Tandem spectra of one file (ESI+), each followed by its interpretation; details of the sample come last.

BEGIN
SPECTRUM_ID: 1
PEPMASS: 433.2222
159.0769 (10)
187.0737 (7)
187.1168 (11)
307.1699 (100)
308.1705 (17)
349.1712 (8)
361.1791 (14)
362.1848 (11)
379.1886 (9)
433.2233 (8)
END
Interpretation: Tentative composition C24H33O7+. A better scan would help confirm this. Elutes at 225 s.
Candidates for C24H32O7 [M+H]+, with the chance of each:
CCOC(=O)OC1(C(=O)CO)CCC2C3CCC4=CC(=O)C=CC4(C)C3C(O)CC21C: 0.14
CCOC(=O)OCC(=O)C1(O)CCC2C3CCC4=CC(=O)C=CC4(C)C3C(O)CC21C: 0.03
other: 0.83
Fragment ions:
187.0737 C12H11O2+
307.1699 C21H23O2+
361.1791 C24H25O3+ (H8O4 lost)
362.1848 C24H26O3+•
379.1886 C24H27O4+ (3 H2O lost)

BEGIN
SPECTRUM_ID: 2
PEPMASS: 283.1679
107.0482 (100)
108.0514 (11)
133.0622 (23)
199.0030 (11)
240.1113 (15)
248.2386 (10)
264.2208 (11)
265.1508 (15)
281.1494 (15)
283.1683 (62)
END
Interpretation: Ion formula C19H23O2+; adduct and structure open. A better scan would help confirm this. Elutes at 225 s.

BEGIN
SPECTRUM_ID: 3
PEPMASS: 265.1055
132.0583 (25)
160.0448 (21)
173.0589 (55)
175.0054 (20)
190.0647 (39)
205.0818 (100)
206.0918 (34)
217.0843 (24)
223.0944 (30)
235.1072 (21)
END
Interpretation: Ion formula C14H17O5+; adduct and structure open. A better scan would help confirm this. Some main peaks are unassigned, so the spectrum may be mixed. Elutes at 227 s.

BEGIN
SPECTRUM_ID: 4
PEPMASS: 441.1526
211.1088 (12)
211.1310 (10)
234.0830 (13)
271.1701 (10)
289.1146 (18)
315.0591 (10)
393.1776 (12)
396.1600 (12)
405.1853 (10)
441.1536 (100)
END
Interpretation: Tentative composition C22H26NaO8+. A better scan would help confirm this. Elutes at 228 s.

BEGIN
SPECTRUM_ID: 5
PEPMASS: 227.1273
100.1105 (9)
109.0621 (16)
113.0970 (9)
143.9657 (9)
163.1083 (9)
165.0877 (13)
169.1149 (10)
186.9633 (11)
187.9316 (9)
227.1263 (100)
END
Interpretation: Ion formula C12H19O4+; adduct and structure open. A better scan would help confirm this. Elutes at 229 s.

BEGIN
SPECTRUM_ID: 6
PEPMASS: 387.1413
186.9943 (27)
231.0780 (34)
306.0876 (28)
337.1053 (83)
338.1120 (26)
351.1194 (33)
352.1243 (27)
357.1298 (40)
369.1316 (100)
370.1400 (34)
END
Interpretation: Tentative composition C21H23O7+. A better scan would help confirm this. Elutes at 231 s.

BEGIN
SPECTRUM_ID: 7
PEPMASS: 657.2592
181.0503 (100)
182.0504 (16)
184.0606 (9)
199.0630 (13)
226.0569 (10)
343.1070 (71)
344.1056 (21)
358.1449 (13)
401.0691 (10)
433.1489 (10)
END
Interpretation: Tentative composition C34H41O13+. A better scan would help confirm this. Elutes at 232 s.
Fragment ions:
181.0503 C9H9O4+
344.1056 C22H16O4+•
401.0691 C16H17O12+
433.1489 C22H25O9+

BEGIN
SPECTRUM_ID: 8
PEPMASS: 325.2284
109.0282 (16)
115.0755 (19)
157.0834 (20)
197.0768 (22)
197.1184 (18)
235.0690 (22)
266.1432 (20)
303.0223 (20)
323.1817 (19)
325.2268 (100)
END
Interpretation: Ion formula C21H29N2O+; adduct and structure open. A better scan would help confirm this. Some main peaks are unassigned, so the spectrum may be mixed. Elutes at 232 s.

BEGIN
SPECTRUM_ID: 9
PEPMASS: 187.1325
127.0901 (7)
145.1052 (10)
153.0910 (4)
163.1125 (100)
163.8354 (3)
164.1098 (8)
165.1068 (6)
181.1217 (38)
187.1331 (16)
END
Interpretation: Ion formula C10H19O3+; adduct and structure open. A better scan would help confirm this. Some main peaks are unassigned, so the spectrum may be mixed. Elutes at 233 s.

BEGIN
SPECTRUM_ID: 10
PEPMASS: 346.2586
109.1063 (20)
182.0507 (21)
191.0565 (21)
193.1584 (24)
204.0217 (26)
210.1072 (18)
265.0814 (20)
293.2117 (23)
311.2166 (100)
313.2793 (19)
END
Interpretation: Tentative composition C18H36NO5+. A better scan would help confirm this. Some main peaks are unassigned, so the spectrum may be mixed. Elutes at 236 s.

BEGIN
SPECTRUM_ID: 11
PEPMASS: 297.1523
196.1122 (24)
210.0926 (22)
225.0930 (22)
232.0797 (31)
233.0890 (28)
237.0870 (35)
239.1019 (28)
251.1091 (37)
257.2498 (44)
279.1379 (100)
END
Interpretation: Losses from the precursor: C2H6O to 251.1091. Elutes at 238 s.

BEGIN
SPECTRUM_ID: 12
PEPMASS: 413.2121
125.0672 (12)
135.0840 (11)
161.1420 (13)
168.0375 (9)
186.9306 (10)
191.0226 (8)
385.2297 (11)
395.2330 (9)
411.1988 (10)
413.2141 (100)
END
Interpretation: Ion formula C15H30N6NaO6+; adduct and structure open. This ion alone may not settle the call. Elutes at 244 s.

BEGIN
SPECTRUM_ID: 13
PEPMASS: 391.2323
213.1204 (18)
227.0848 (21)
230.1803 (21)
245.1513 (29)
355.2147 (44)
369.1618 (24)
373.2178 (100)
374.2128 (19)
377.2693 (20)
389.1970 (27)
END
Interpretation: Ion formula C19H35O8+; adduct and structure open. A better scan would help confirm this. Elutes at 244 s.

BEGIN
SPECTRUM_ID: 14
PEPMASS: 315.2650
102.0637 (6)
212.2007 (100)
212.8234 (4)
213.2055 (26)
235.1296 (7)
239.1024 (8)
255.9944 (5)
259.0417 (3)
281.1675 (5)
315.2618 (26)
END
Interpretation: Tentative composition C17H35N2O3+. A better scan would help confirm this. Elutes at 246 s.
Fragment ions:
212.2007 C13H26NO+
315.2618 precursor

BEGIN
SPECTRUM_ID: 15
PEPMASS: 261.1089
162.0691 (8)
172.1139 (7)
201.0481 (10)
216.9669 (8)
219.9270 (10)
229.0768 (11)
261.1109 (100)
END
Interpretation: Tentative composition C13H18NaO4+. A better scan would help confirm this. Elutes at 248 s.

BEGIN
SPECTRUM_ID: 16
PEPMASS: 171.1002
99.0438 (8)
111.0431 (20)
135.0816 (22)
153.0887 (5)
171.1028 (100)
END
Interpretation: Tentative composition C9H15O3+. Elutes at 250 s.
Candidates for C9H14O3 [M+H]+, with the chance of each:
1,7-dioxaspiro[5.5]undec-3-en-5-ol, OC1C=CCOC12CCCCO2: 0.28
other: 0.72
Fragment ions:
99.0438 C5H7O2+ (C4H8O lost)
111.0431 C6H7O2+ (C3H8O lost)
171.1028 precursor

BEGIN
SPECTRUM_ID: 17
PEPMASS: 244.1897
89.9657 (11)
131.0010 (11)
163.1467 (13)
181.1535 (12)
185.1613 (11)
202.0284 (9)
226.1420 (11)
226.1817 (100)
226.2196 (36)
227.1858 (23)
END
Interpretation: Ion formula C13H26NO3+; adduct and structure open. A better scan would help confirm this. Elutes at 253 s.

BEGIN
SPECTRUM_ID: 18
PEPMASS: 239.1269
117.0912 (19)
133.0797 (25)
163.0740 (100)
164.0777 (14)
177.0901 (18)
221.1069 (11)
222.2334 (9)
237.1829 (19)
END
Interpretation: Tentative composition C13H19O4+. Elutes at 253 s.
Fragment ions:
117.0912 C6H13O2+
163.0740 C10H11O2+ (C3H8O2 lost)
177.0901 C11H13O2+ (C2H6O2 lost)

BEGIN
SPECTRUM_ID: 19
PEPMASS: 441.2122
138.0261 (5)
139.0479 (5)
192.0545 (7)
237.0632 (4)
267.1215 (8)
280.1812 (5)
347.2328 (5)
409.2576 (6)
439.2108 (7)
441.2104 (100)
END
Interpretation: Tentative composition C20H34NaO9+. This ion alone may not settle the call. Elutes at 254 s.

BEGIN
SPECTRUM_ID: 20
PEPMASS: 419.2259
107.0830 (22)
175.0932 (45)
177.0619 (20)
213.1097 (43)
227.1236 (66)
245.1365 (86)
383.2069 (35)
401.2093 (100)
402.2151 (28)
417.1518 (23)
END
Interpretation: Tentative composition C20H35O9+. A better scan would help confirm this. Some main peaks are unassigned, so the spectrum may be mixed. Elutes at 255 s.

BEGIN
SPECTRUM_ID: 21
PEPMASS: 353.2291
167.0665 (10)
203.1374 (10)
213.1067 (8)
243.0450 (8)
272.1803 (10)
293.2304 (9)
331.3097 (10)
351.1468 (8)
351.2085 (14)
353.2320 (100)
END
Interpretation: Tentative composition C20H33O5+. A better scan would help confirm this. Elutes at 257 s.

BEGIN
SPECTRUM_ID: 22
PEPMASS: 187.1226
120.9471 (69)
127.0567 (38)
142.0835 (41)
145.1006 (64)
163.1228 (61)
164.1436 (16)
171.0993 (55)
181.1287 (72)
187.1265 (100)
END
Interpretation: Small ions: 145.1006 C11H13+. Elutes at 259 s.

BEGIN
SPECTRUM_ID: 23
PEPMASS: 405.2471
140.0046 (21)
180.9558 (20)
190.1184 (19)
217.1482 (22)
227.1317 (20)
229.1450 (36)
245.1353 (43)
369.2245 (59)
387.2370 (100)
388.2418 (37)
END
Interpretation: Tentative composition C21H35F2O5+. A better scan would help confirm this. Elutes at 260 s.

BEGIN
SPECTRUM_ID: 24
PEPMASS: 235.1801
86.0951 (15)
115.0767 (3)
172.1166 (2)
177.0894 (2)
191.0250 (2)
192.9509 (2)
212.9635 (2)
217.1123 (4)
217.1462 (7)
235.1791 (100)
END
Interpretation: Likely formula C14H22N2O ([M+H]+, ion C14H23N2O+). Likely class: Benzene and substituted derivatives. Elutes at 262 s.
Fragment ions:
86.0951 C5H12N+
217.1462 C14H19NO+•
235.1791 precursor

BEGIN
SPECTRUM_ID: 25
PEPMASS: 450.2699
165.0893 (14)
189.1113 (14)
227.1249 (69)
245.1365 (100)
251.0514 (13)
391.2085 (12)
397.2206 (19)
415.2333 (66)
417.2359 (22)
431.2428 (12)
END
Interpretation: Tentative composition C21H40NO9+. Elutes at 265 s.
Fragment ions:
189.1113 C9H17O4+
245.1365 C12H21O5+
397.2206 C21H33O7+ (2 H2O + NH3 lost)
415.2333 C21H35O8+ (H2O + NH3 lost)

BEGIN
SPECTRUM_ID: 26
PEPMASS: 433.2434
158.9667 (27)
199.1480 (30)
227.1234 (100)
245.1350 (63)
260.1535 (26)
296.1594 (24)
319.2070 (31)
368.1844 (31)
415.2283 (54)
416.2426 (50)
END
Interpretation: Tentative composition C21H37O9+. Some main peaks are unassigned, so the spectrum may be mixed. Elutes at 266 s.

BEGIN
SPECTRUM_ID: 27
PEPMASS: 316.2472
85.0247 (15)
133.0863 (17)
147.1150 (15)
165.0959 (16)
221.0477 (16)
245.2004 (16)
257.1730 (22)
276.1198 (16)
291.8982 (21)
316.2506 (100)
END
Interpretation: Tentative composition C17H34NO4+. Elutes at 267 s.

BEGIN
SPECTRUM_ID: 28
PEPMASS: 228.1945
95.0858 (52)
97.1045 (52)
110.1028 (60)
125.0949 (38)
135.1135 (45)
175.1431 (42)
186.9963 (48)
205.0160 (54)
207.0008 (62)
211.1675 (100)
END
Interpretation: Losses from the precursor: NH3 to 211.1675. Small ions: 95.0858 C7H11+. Elutes at 275 s.

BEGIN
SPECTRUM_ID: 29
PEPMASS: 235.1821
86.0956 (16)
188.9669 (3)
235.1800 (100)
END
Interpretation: Likely formula C14H22N2O ([M+H]+, ion C14H23N2O+). A better scan would help confirm this. Elutes at 277 s.
Fragment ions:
86.0956 C5H12N+
235.1800 precursor

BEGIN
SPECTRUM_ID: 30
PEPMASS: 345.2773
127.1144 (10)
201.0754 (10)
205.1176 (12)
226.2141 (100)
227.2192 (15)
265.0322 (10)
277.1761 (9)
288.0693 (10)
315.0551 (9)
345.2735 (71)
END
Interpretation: Tentative composition C18H37N2O4+. A better scan would help confirm this. Elutes at 279 s.

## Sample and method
Sample origin: Homo sapiens
Mass spectrometer: maXis
Preparation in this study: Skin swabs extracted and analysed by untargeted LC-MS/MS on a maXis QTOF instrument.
Material: skin swab
Clinical group: psoriasis
Study: Skin psoriasis molecular cartography study - full data - Subject 1-22
Keywords: Skin, Psoriasis
